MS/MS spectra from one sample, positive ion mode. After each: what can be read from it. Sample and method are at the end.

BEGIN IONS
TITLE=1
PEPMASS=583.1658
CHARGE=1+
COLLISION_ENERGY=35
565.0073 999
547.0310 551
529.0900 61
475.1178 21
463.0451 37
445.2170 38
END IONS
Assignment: Tentative composition C26H31O15+. This ion alone may not settle the call. Much of the strong signal is not assigned to this ion. tR 18.2 min.

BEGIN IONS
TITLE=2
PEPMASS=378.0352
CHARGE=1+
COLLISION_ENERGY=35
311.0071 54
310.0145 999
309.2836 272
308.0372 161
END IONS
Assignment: Likely inorganic or metal-containing ion. This scan alone may not settle the call. tR 18.2 min.

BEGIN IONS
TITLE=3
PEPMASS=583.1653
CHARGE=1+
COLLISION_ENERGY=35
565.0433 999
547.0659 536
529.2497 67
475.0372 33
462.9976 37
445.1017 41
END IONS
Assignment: Tentative composition C26H31O15+. This ion alone may not settle the call. Much of the strong signal is not assigned to this ion. tR 18.3 min.

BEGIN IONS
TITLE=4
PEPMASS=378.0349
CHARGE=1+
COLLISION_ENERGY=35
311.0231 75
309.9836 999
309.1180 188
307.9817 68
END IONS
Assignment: Likely inorganic or metal-containing ion. tR 18.3 min.

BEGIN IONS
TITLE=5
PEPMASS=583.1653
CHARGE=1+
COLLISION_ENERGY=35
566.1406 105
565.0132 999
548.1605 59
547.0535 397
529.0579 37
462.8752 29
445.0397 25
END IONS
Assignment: Tentative composition C26H31O15+. This ion alone may not settle the call. Much of the strong signal is not assigned to this ion. tR 18.3 min.

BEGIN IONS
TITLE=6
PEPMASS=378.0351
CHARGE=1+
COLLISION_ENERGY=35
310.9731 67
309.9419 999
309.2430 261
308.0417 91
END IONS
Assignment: Likely inorganic or metal-containing ion. This scan alone may not settle the call. tR 18.3 min.

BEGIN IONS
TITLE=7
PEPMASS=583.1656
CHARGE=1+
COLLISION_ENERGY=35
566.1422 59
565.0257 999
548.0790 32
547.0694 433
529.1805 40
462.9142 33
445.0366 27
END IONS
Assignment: Tentative composition C26H31O15+. This ion alone may not settle the call. Much of the strong signal is not assigned to this ion. tR 18.3 min.

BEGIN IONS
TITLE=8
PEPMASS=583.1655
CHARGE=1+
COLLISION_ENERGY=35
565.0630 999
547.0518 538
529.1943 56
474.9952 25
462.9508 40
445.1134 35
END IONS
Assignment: Tentative composition C26H31O15+. This ion alone may not settle the call. Much of the strong signal is not assigned to this ion. tR 18.3 min.

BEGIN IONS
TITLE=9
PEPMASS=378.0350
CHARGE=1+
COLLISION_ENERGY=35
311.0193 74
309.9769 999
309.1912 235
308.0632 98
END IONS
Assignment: Likely inorganic or metal-containing ion. tR 18.3 min.

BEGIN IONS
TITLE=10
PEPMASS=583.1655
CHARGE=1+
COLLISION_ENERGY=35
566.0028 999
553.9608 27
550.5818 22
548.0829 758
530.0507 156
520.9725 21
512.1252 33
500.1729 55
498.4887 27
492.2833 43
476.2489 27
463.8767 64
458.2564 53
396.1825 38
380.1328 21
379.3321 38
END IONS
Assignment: Tentative composition C26H31O15+. This ion alone may not settle the call. Much of the strong signal is not assigned to this ion. tR 18.3 min.

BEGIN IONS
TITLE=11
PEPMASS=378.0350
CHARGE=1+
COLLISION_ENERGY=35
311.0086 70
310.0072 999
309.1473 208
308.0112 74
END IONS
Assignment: Likely inorganic or metal-containing ion. This scan alone may not settle the call. tR 18.4 min.

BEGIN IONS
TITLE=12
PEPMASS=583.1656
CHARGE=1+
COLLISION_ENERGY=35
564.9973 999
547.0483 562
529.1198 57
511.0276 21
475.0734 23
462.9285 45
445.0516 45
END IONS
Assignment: Tentative composition C26H31O15+. This ion alone may not settle the call. Much of the strong signal is not assigned to this ion. tR 18.4 min.

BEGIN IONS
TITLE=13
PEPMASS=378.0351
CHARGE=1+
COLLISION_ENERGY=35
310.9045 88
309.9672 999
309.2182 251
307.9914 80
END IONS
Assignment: Likely inorganic or metal-containing ion. This scan alone may not settle the call. tR 18.4 min.

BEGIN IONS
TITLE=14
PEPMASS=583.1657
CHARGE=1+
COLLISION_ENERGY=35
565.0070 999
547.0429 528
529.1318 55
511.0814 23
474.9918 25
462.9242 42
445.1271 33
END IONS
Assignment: Tentative composition C26H31O15+. This ion alone may not settle the call. Much of the strong signal is not assigned to this ion. tR 18.4 min.

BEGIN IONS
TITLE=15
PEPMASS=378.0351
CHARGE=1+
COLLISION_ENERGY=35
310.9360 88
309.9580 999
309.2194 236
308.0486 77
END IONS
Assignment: Likely inorganic or metal-containing ion. This scan alone may not settle the call. tR 18.4 min.

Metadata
Listed for the study as a whole: Jatropha curcas, blank sample
Acquired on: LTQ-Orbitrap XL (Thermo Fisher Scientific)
Sample: organism: Jatropha curcas; tissue: fruit; isolate: KDRI2022_SE15_JC0003
Dataset: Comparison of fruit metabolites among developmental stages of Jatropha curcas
